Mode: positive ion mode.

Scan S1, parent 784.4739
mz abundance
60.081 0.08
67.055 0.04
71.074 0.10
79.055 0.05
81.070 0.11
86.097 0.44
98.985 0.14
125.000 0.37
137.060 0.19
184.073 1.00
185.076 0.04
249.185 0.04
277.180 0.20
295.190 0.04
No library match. Formula: undetermined. Low-mass fragments fit 86.097 C5H12N+, 81.070 C6H9+, 60.081 C3H10N+. It comes off at 14.1 min.

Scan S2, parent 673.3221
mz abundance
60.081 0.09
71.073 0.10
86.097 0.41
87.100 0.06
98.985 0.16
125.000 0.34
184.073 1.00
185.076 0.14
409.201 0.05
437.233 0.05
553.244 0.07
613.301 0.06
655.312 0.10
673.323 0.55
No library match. Formula: undetermined. Low-mass fragments fit 86.097 C5H12N+, 60.081 C3H10N+. It comes off at 14.1 min.

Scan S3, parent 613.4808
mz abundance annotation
67.055 0.74 C5H7+
79.055 0.61 C6H7+
81.070 0.60 C6H9+
91.055 0.76 C7H7+
93.070 0.62 C7H9+
95.086 0.33 C7H11+
105.070 0.58 C8H9+
107.086 0.29 C8H11+
117.070 0.26 C9H9+
119.086 0.33 C9H11+
131.086 0.38 C10H11+
145.101 0.33 C11H13+
247.169 0.28 C16H23O2+
275.200 1.00 C18H27O2+
Tentative composition C39H65O5+. It comes off at 13.5 min.

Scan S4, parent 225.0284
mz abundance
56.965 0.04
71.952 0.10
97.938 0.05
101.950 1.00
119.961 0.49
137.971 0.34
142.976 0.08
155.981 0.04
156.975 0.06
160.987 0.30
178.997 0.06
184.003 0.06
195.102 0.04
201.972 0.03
Likely inorganic or metal-containing ion. It comes off at 12.0 min.

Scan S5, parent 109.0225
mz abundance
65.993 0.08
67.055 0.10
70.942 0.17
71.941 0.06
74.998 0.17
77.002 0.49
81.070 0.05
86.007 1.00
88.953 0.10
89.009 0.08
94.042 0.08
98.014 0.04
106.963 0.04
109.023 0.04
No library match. Formula: undetermined. It comes off at 12.3 min.

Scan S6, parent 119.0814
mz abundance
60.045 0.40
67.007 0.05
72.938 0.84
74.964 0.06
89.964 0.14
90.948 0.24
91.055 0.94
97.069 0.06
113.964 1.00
Tentative composition C4H11N2O2+. Much of the strong signal is not assigned to this ion. It comes off at 13.6 min.

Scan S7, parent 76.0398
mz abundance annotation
58.029 0.25 C2H4NO+
58.066 0.04
59.037 0.16
76.040 1.00 precursor
Tentative composition C2H6NO2+. It comes off at 13.8 min.
Candidates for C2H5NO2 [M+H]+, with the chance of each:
0.11 N,N-dihydroxyethenamine, C=CN(O)O
0.08 Glycine, NCC(=O)O
0.06 Nitroethane, CC[N+](=O)[O-]
0.05 2-hydroxyacetamide, NC(=O)CO
0.04 Acetohydroxamic acid, CC(=O)NO
0.66 none of these

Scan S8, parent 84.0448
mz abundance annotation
56.050 0.21 C3H6N+
57.053 0.07
67.030 0.01
84.045 1.00 precursor
C4H6NO+; most likely C4H5NO as [M+H]+. No structure assigned. It comes off at 14.2 min.

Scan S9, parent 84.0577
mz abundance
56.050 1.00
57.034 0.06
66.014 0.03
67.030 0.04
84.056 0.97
C3H6N3+; most likely C3H5N3 as [M+H]+. No structure assigned. It comes off at 12.0 min.

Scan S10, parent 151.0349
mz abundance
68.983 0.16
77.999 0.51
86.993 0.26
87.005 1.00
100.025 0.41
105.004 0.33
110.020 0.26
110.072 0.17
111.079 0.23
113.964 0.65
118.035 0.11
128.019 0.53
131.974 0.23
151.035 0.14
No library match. Formula: undetermined. It comes off at 14.0 min.

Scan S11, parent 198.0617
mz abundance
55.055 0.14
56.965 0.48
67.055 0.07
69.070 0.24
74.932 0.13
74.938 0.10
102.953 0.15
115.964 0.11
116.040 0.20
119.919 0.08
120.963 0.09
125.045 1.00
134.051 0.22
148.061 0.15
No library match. Formula: undetermined. It comes off at 11.6 min.

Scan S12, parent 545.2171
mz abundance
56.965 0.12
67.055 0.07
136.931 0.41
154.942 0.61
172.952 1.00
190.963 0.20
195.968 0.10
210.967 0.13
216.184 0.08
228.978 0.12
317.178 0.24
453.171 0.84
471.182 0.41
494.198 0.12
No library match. Tentative formulas, best first: C27H38NaO8S+ 0.09. Low-mass fragments fit 67.055 C5H7+. It comes off at 12.8 min.

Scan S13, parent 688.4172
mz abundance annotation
60.081 0.07 C3H10N+
71.074 0.09
86.097 0.43 C5H12N+
98.985 0.13
125.000 0.33
184.073 1.00
Tentative composition C33H64NNaO10P+. Class: Glycerophospholipids. It comes off at 14.1 min.

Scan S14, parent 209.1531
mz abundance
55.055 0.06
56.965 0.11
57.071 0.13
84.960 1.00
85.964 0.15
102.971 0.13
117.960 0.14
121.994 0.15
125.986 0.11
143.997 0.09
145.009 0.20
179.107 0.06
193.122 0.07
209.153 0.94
Tentative composition C13H21O2+. Much of the strong signal is not assigned to this ion. It comes off at 12.5 min.

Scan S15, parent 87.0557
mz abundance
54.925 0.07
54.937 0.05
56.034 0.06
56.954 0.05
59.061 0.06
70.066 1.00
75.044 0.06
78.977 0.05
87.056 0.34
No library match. Formula: undetermined. Low-mass fragments fit 59.061 C2H7N2+. It comes off at 13.2 min.

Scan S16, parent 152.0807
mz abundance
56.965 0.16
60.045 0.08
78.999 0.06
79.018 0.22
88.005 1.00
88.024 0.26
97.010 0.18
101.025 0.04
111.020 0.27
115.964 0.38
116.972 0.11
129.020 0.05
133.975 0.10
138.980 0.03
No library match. Formula: undetermined. Low-mass fragments fit 79.018 C5H3O+, 60.045 C2H6NO+. It comes off at 11.7 min.

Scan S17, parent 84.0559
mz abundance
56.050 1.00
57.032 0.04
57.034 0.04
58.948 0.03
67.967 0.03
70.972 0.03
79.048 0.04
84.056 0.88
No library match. Tentative formulas, best first: C3H6N3+ 0.10. Low-mass fragments fit 56.050 C3H6N+. It comes off at 11.9 min.

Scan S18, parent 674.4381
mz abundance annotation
60.081 0.06 C3H10N+
71.074 0.08
86.097 0.44 C5H12N+
98.985 0.13 H4O4P+
125.000 0.36 C2H6O4P+
184.073 1.00 C5H15NO4P+
Tentative composition C35H65NO9P+. Class: Glycerophospholipids. It comes off at 13.3 min.

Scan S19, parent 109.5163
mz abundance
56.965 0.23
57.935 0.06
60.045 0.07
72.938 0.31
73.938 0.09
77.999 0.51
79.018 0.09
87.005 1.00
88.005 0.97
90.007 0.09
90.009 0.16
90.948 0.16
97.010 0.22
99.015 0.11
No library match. Formula: undetermined. It comes off at 12.7 min.

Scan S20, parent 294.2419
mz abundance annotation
56.965 1.00
67.055 0.50 C5H7+
70.981 0.41
71.086 0.45 C5H11+
79.055 0.43 C6H7+
81.070 0.52 C6H9+
91.055 0.32 C7H7+
93.070 0.47 C7H9+
95.086 0.34 C7H11+
99.081 0.40 C6H11O+
107.086 0.28 C8H11+
179.143 0.46 C12H19O+
195.138 0.28 C12H19O2+
269.105 0.29
Tentative composition C18H32NO2+. It comes off at 13.9 min.

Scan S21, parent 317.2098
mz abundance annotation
55.055 0.34 C4H7+
56.965 0.57
67.055 1.00 C5H7+
81.070 0.63 C6H9+
91.055 0.54 C7H7+
93.070 0.43 C7H9+
95.050 0.42 C6H7O+
105.070 0.50 C8H9+
107.086 0.50 C8H11+
109.101 0.63 C8H13+
119.086 0.69 C9H11+
123.081 0.43 C8H11O+
137.096 0.58 C9H13O+
151.075 0.78 C9H11O2+
C20H29O3+; most likely C20H28O3 as [M+H]+. No structure assigned. It comes off at 12.5 min.

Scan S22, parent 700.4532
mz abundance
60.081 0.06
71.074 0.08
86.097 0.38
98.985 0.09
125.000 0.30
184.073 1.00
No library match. Tentative formulas, best first: C37H67NO9P+ 0.56. If right, neutral C37H66NO9P, [M+H]+. If C37H67NO9P+: fragments: 184.073 C5H15NO4P+, 125.000 C2H6O4P+, 98.985 H4O4P+, 86.097 C5H12N+, 60.081 C3H10N+. It comes off at 14.1 min.

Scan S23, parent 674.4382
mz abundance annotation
60.081 0.07 C3H10N+
71.074 0.09
86.097 0.47 C5H12N+
98.985 0.14 H4O4P+
104.107 0.03
125.000 0.34 C2H6O4P+
184.073 1.00 C5H15NO4P+
Tentative composition C35H65NO9P+. Class: Glycerophospholipids. It comes off at 12.2 min.

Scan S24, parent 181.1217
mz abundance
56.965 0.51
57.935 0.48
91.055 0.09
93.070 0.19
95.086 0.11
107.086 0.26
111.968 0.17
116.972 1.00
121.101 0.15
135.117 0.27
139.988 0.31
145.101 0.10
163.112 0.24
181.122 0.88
C11H17O2+; most likely C11H16O2 as [M+H]+. No structure assigned. Much of the strong signal is not assigned to this ion. It comes off at 11.8 min.

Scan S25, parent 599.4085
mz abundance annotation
55.055 0.37 C4H7+
67.055 1.00 C5H7+
79.055 0.71 C6H7+
81.070 0.95 C6H9+
91.055 0.70 C7H7+
93.070 0.60 C7H9+
95.050 0.32 C6H7O+
95.086 0.67 C7H11+
105.070 0.56 C8H9+
107.086 0.32 C8H11+
119.086 0.48 C9H11+
121.101 0.42 C9H13+
131.086 0.29 C10H11+
145.101 0.29 C11H13+
Tentative composition C40H55O4+. It comes off at 12.2 min.

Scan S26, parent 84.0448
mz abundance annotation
56.050 0.19 C3H6N+
57.034 0.01 C3H5O+
67.030 0.01
84.045 1.00 precursor
C4H6NO+; most likely C4H5NO as [M+H]+. No structure assigned. It comes off at 12.9 min.

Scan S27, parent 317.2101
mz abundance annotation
56.965 1.00
67.055 0.95 C5H7+
79.055 0.33 C6H7+
81.070 0.55 C6H9+
91.055 0.49 C7H7+
95.050 0.43 C6H7O+
95.086 0.30 C7H11+
105.070 0.49 C8H9+
107.086 0.40 C8H11+
109.101 0.80 C8H13+
119.086 0.76 C9H11+
137.096 0.87 C9H13O+
146.997 0.30
151.076 0.33 C9H11O2+
Composition C20H29O3+; not identified further. May be an in-source fragment. It comes off at 13.0 min.

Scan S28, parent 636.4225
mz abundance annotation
55.055 0.14 C4H7+
57.070 0.35 C4H9+
67.055 0.61 C5H7+
69.071 0.23 C5H9+
71.086 0.23 C5H11+
79.055 0.17 C6H7+
81.070 0.83 C6H9+
85.065 0.15 C5H9O+
85.102 0.16 C6H13+
95.086 0.86 C7H11+
147.116 0.16 C11H15+
208.169 0.21 C13H22NO+
226.180 0.14 C13H24NO2+
495.404 1.00 C30H55O5+
A weak lead: PE 27:1;O, C32H62NO9P, [M+H]+. It comes off at 13.4 min.

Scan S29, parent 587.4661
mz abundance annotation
55.055 0.48 C4H7+
67.055 1.00 C5H7+
69.070 0.31 C5H9+
79.055 0.64 C6H7+
81.070 0.77 C6H9+
83.086 0.22 C6H11+
91.055 0.61 C7H7+
93.070 0.62 C7H9+
95.086 0.71 C7H11+
105.070 0.44 C8H9+
107.086 0.27 C8H11+
119.086 0.28 C9H11+
133.101 0.19 C10H13+
145.101 0.20 C11H13+
Tentative composition C37H63O5+. It comes off at 14.0 min.

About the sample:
Organism: Arabidopsis thaliana
Acquired on: Q Exactive
Genotype: wild type (Col)
Time: 6 h after wounding
Extract: methanol-water (1:1)
Method: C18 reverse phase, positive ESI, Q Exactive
Material: leaves
Setting: ambient light
Treatment: wounding
Study: Athaliana WT mutant 0-6h positive mode
Accession: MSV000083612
